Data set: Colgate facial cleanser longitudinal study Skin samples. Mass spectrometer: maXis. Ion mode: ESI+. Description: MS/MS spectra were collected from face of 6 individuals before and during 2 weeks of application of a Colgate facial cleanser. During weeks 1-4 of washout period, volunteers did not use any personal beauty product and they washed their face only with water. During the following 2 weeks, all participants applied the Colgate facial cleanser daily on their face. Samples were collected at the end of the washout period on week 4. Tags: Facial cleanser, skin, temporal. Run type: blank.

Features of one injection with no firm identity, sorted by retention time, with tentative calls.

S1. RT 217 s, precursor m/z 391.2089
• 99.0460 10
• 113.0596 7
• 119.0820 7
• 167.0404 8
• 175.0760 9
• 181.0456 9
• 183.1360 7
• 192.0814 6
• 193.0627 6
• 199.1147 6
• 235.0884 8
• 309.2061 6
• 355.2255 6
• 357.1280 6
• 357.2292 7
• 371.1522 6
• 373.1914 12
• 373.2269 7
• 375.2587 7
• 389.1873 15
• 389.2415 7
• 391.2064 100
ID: Tentative composition C20H32NaO6+.

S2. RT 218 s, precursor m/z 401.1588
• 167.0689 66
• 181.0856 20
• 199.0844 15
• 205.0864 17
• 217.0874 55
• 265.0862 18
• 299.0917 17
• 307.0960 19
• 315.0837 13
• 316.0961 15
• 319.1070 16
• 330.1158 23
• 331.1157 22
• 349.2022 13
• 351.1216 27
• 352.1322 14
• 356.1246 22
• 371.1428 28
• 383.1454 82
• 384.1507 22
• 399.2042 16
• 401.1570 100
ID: Ion formula C22H25O7+; adduct and structure open.

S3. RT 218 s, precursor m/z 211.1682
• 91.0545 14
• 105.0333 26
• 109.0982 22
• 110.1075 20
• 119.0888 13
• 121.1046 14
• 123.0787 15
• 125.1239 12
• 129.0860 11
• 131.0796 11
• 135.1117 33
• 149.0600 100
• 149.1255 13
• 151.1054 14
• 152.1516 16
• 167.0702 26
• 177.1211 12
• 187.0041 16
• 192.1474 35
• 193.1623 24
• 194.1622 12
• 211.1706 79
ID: Ion formula C13H23O2+; adduct and structure open. A better scan would help confirm this. Much of the strong signal is not assigned to this ion.

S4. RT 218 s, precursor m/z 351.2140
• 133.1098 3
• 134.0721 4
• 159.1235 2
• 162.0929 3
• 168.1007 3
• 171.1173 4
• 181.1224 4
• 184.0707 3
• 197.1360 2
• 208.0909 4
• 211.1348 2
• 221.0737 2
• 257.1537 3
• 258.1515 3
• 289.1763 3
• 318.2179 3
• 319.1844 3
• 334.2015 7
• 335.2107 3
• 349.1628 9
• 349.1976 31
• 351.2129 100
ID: Ion formula C20H31O5+; adduct and structure open. A better scan would help confirm this.

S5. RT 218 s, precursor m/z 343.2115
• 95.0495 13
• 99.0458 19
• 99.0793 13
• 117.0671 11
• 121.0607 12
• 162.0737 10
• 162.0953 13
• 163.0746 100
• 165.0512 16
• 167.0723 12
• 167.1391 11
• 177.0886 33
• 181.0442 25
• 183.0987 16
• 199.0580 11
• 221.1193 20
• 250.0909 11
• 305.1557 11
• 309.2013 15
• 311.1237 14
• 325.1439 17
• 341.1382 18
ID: Tentative composition C18H31O6+. The call may need more than this one scan. Much of the strong signal is not assigned to this ion.

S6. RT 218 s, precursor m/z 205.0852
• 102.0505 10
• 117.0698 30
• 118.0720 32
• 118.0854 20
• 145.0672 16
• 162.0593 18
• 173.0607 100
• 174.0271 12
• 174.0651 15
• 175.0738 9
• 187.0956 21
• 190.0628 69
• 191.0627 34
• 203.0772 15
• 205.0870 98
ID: Likely formula C12H12O3 ([M+H]+, ion C12H13O3+). Likely class: Naphthalenes. A better scan would help confirm this.
Annotated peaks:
- 117.0698 C9H9+ loss of C3H4O3
- 173.0607 C11H9O2+ loss of CH4O
- 175.0738 C11H11O2+ loss of CH2O
- 205.0870 C12H13O3+ precursor

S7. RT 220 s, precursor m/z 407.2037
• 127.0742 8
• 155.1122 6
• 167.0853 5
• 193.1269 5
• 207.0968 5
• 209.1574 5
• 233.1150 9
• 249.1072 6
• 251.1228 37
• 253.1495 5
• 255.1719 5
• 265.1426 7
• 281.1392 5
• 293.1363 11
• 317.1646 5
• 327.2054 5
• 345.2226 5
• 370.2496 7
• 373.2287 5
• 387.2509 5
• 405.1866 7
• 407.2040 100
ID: Tentative composition C22H31O7+. A better scan would help confirm this.

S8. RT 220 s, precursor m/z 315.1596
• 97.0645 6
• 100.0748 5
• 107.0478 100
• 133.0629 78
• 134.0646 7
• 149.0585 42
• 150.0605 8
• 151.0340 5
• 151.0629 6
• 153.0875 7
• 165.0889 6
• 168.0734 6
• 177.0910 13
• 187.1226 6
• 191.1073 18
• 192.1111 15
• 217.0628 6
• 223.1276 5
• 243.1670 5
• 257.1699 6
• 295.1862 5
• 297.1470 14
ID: Likely formula C19H22O4 ([M+H]+, ion C19H23O4+). A better scan would help confirm this.
Annotated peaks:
- 97.0645 C6H9O+
- 107.0478 C7H7O+
- 149.0585 C9H9O2+
- 177.0910 C11H13O2+
- 191.1073 C12H15O2+
- 217.0628 C16H9O+ loss of C3H14O3
- 297.1470 C19H21O3+ loss of H2O
Structure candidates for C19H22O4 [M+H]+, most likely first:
- Platyphyllonol, O=C(CCc1ccc(O)cc1)CC(O)CCc1ccc(O)cc1: 0.12
- none of these: 0.88

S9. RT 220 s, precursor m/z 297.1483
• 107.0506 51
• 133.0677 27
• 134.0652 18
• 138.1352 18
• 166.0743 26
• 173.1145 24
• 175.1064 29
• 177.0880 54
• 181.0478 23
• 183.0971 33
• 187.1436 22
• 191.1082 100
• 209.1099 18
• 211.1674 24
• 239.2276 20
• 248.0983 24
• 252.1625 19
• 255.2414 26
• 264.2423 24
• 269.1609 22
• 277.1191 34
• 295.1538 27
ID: Tentative composition C19H21O3+. Much of the strong signal is not assigned to this ion.

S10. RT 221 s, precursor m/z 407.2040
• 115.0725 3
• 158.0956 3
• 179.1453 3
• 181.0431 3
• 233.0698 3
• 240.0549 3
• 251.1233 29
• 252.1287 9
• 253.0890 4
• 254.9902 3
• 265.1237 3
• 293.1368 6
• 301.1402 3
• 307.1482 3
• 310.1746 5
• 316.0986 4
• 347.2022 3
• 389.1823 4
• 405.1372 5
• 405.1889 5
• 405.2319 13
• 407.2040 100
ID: Tentative composition C22H31O7+. A better scan would help confirm this.

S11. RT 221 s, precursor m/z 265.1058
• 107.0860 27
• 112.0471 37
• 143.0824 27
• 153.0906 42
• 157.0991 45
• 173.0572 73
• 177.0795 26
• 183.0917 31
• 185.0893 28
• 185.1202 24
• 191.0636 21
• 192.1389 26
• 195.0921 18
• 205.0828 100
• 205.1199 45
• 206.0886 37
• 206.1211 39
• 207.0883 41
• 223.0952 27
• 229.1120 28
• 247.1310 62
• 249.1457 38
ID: Tentative composition C14H17O5+. A better scan would help confirm this. Much of the strong signal is not assigned to this ion.

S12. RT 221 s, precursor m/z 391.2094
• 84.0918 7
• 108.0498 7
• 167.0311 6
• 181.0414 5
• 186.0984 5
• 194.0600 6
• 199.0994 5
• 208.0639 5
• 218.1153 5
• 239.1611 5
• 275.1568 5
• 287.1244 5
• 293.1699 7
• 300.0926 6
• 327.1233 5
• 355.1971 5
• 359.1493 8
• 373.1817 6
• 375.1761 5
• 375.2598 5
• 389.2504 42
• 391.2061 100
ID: Tentative composition C20H32NaO6+. A better scan would help confirm this.

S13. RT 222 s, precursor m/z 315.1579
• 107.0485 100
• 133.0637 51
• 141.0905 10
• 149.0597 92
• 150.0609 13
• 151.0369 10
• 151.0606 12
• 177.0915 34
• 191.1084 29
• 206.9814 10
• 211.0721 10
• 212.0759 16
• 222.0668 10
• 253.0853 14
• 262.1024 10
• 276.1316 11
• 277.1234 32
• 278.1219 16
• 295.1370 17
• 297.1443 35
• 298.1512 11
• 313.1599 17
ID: Likely formula C19H22O4 ([M+H]+, ion C19H23O4+).
Annotated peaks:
- 107.0485 C7H7O+
- 133.0637 C9H9O+
- 141.0905 C8H13O2+
- 149.0597 C9H9O2+
- 177.0915 C11H13O2+
- 253.0853 C16H13O3+ loss of C3H10O

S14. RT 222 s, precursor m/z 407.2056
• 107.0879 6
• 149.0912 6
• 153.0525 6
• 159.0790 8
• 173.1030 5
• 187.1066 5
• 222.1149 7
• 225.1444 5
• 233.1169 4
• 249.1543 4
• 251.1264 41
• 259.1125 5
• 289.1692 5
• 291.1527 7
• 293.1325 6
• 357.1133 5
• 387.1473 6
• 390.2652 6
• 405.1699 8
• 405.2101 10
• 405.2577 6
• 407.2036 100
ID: Tentative composition C22H31O7+. A better scan would help confirm this.

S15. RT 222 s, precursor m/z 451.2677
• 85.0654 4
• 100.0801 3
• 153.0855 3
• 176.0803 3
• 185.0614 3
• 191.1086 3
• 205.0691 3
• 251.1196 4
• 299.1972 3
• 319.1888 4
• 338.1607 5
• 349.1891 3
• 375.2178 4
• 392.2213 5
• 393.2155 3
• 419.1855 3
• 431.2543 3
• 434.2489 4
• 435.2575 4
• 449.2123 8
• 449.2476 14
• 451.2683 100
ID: Small ions: 85.0654 C5H9O+.

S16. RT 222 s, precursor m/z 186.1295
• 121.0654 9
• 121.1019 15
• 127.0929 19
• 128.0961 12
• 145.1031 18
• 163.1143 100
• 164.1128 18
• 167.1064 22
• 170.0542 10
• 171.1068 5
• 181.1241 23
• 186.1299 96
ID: Unknown.

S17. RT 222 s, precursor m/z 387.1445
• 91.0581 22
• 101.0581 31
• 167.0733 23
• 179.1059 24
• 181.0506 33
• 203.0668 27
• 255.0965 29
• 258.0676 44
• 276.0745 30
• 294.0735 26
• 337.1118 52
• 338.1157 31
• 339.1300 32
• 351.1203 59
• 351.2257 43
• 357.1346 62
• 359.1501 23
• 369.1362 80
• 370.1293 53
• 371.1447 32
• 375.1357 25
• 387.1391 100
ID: Losses from the precursor: H2O to 369.1362, CO to 359.1501, CH2O to 357.1346.

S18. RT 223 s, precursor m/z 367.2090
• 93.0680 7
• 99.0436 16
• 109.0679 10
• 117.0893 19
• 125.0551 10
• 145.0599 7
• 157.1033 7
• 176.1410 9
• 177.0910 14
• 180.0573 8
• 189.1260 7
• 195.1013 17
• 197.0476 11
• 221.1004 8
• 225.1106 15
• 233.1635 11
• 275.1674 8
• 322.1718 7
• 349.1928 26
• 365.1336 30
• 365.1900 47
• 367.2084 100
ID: Tentative composition C20H31O6+. A better scan would help confirm this.

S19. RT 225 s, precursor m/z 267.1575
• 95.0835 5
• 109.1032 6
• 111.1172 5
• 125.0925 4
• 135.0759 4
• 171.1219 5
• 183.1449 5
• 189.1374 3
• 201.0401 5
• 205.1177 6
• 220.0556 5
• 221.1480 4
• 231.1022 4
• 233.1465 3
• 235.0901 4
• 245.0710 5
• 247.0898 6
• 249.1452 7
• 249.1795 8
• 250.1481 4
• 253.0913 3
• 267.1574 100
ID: Ion formula C15H23O4+; adduct and structure open. A better scan would help confirm this.

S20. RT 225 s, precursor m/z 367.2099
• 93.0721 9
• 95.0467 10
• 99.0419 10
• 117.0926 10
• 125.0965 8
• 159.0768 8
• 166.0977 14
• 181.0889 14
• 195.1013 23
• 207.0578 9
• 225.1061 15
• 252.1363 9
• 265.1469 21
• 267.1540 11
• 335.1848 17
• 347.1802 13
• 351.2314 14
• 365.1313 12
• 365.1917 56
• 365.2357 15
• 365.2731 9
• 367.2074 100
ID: Tentative composition C18H32NaO6+. A better scan would help confirm this.

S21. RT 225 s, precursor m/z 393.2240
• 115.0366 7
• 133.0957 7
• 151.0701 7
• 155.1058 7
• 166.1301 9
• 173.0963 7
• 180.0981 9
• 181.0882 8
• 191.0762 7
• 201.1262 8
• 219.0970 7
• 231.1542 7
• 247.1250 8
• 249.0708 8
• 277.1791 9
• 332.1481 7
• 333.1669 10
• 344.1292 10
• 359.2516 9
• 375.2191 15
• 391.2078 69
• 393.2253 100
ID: Tentative composition C20H34NaO6+. A better scan would help confirm this.

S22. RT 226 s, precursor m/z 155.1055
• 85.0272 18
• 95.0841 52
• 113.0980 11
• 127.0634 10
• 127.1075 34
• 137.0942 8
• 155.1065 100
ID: Tentative composition C9H15O2+.
Annotated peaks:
- 85.0272 C4H5O2+ loss of C5H10
- 95.0841 C7H11+ loss of C2H4O2
- 155.1065 C9H15O2+ precursor
Structure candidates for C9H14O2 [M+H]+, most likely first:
- (1-methylcyclohex-3-en-1-yl) acetate, CC(=O)OC1(C)CC=CCC1: 0.23
- [(3S,4R)-4-methylhexa-1,5-dien-3-yl] acetate, C=CC(C)C(C=C)OC(C)=O: 0.04
- 2-cyclohexyl-1,3-dioxole, C1=COC(C2CCCCC2)O1: 0.03
- none of these: 0.70
